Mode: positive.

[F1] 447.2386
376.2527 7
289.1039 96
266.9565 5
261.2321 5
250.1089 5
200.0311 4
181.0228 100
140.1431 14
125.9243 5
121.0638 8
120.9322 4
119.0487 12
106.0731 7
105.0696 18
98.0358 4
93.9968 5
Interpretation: Low-mass fragments fit 140.1431 C9H18N+, 105.0696 C8H9+. No confident formula. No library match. Retention 494 s.

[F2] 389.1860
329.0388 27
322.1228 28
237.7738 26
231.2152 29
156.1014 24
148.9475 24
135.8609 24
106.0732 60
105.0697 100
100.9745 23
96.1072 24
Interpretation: Low-mass fragments fit 105.0697 C8H9+. Tentative formulas, best first: C24H25N2O3+, score 0.16. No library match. Retention 493 s.

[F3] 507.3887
489.9420 10
488.9471 46
460.9402 9
424.9856 8
376.2584 82 C21H34N3O3+
351.9553 6
343.0116 8
302.1754 7
292.1959 5
241.0330 8
240.9359 15
239.0063 5
235.1382 4 C8H19N4O4+
209.8771 4
193.0802 5
173.9505 28
140.1435 5 C9H18N+
132.1656 7
132.1379 100 C7H18NO+
132.1018 19 C6H14NO2+
131.1620 50
131.1185 6 C6H15N2O+
131.0600 9 C8H7N2+
130.1587 90 C8H20N+
123.1172 7 C9H15+
106.8966 4
102.1274 28 C6H16N+
102.0911 31 C5H12NO+
Interpretation: Tentative composition C28H51N4O4+. A better scan would help confirm this. Retention 504 s.

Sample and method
Sample origin: Homo sapiens
Mass spectrometer: LTQ Orbitrap Velos
This injection: material: primary lung fibroblasts; treatment: icMERS-CoV infection; method: lipidomics LC-MS/MS, HSST3 column, positive mode; time: 36 h
Study: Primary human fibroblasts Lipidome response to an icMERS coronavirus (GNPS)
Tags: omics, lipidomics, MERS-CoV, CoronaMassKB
